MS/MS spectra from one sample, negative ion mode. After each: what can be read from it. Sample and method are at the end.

{"Spectrum": "S1", "Precursor": 473.2821, "Charge": "1-", "CollisionEnergy": 33, "m_z": [61.9883, 78.9590, 83.9348, 121.9127, 202.0788, 203.0865, 205.1591, 252.0928, 267.1153, 267.1519, 473.2819], "I": [4, 4, 2, 2, 56, 31, 4, 3, 69, 3, 100], "assignment": ["", "O3P-", "", "", "", "", "C14H21O-", "", "C14H20O3P-", "", "C28H42O4P- precursor"]}
-> C28H42O4P-; most likely C28H43O4P as [M-H]-. No structure assigned. This scan alone may not settle the call. Observed at 0.8 min.
Ranked candidates for C28H43O4P [M-H]-: 21% bis(2,4-ditert-butylphenyl) hydrogen phosphate, CC(C)(C)c1ccc(OP(=O)(O)Oc2ccc(C(C)(C)C)cc2C(C)(C)C)c(C(C)(C)C)c1 | 20% bis(3,5-ditert-butyl-4-hydroxyphenyl)phosphinic acid, CC(C)(C)c1cc(P(=O)(O)c2cc(C(C)(C)C)c(O)c(C(C)(C)C)c2)cc(C(C)(C)C)c1O | 8% bis(3,5-ditert-butylphenyl) hydrogen phosphate, CC(C)(C)c1cc(OP(=O)(O)Oc2cc(C(C)(C)C)cc(C(C)(C)C)c2)cc(C(C)(C)C)c1 | 6% CC(C)(C)CC(C)(C)c1ccc(OP(=O)(O)Oc2ccc(C(C)(C)CC(C)(C)C)cc2)cc1 | 45% other

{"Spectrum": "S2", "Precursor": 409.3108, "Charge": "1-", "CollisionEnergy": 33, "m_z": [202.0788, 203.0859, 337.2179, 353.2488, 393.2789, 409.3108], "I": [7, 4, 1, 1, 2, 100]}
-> C28H41O2-; most likely C28H42O2 as [M-H]-. No structure assigned. Observed at 0.3 min.

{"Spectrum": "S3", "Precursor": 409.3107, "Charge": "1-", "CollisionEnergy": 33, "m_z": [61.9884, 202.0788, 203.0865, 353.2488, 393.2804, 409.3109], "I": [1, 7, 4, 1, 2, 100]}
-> C28H41O2-; most likely C28H42O2 as [M-H]-. No structure assigned. Observed at 0.7 min.

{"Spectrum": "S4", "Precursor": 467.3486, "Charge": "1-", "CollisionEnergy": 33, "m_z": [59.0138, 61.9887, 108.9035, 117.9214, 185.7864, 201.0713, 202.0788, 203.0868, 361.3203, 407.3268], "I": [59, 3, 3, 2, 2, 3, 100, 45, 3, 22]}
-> Neutral losses: C2H4O2 to 407.3268. Small ions: 59.0138 C2H3O2-. Observed at 0.6 min.

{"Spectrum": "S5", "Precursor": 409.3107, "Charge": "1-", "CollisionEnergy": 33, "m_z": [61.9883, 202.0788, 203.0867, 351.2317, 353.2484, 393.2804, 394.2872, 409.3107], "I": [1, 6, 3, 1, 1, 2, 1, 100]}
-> C28H41O2-; most likely C28H42O2 as [M-H]-. No structure assigned. Observed at 0.8 min.

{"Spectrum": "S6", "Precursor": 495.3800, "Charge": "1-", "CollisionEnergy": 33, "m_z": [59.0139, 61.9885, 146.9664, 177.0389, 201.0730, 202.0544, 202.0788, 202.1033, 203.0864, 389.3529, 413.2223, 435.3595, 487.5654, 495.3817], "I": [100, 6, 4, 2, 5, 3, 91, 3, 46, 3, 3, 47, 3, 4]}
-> Neutral losses: C2H4O2 to 435.3595. Small ions: 59.0139 C2H3O2-. Observed at 0.8 min.

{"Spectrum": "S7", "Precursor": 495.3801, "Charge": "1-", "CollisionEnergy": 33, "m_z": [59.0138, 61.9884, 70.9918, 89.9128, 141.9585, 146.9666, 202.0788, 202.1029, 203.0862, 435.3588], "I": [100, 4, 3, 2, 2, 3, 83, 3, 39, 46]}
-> Neutral losses: C2H4O2 to 435.3588. Small ions: 59.0138 C2H3O2-. Observed at 0.5 min.

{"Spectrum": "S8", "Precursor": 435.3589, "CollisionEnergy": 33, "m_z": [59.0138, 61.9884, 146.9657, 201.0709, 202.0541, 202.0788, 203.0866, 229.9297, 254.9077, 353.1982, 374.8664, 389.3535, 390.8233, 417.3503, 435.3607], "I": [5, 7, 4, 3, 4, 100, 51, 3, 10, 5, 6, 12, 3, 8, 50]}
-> Neutral losses: CH2O2 to 389.3535. Small ions: 59.0138 C2H3O2-. Observed at 0.4 min.

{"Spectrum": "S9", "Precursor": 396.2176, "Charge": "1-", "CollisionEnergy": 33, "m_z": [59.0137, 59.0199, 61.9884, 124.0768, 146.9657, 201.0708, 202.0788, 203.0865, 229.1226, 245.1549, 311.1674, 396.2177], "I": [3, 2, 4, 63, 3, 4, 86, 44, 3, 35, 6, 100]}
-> Tentative formulas, best first: C24H30NO4-, score 0.88. The first would be C24H31NO4 as [M-H]-. Assuming C24H30NO4-: fragments: 245.1549 C16H21O2-, 124.0768 C7H10NO-. Observed at 0.7 min.

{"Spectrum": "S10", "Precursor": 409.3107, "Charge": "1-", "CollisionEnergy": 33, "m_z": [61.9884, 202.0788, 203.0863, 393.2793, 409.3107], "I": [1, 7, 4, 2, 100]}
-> C28H41O2-; most likely C28H42O2 as [M-H]-. No structure assigned. Observed at 0.4 min.

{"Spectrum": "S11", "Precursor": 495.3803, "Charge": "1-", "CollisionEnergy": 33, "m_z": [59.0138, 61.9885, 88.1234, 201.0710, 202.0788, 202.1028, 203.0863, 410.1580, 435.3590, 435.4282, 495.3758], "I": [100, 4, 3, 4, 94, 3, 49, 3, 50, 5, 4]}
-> Neutral losses: C2H4O2 to 435.3590. Small ions: 59.0138 C2H3O2-. Observed at 0.3 min.

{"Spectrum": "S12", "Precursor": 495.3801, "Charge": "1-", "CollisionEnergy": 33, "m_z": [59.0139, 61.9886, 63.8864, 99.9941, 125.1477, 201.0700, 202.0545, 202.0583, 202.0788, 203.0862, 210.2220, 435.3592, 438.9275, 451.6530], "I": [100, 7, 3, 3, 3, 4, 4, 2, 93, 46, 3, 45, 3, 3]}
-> Neutral losses: C2H4O2 to 435.3592. Small ions: 59.0139 C2H3O2-. Observed at 0.7 min.

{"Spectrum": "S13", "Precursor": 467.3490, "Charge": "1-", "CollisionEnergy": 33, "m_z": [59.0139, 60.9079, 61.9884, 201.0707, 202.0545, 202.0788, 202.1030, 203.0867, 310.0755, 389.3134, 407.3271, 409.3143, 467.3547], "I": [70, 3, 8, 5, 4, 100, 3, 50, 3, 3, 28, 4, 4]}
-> Neutral losses: C2H4O2 to 407.3271. Small ions: 59.0139 C2H3O2-. Observed at 0.8 min.

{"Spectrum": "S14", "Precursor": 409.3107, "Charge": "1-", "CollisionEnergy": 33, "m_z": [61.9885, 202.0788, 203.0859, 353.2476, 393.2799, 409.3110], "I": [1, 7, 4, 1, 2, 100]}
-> C28H41O2-; most likely C28H42O2 as [M-H]-. No structure assigned. Observed at 0.5 min.

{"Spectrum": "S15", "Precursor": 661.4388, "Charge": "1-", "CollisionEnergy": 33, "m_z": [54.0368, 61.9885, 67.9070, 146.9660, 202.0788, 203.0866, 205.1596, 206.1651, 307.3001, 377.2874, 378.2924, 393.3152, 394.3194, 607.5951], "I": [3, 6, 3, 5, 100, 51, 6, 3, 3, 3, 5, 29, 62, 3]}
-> Tentative formulas, best first: C44H57N2O3-, score 0.09. Observed at 0.8 min.

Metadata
Instrument: Thermo Orbitrap Exploris 120
Preparation in this study: 25 mg colon homogenized in cold 80% methanol, dried, reconstituted; HILIC (BEH Amide) LC on Orbitrap Exploris 120, negative ESI, m/z 70-1050; pooled QC injected every 10 runs.
Sample metadata: run type: pooled QC; chromatography: HILIC; ACQUITY UPLC BEH Amide (150 x 2.1 mm, 1.7 μm); material: Colon
Title: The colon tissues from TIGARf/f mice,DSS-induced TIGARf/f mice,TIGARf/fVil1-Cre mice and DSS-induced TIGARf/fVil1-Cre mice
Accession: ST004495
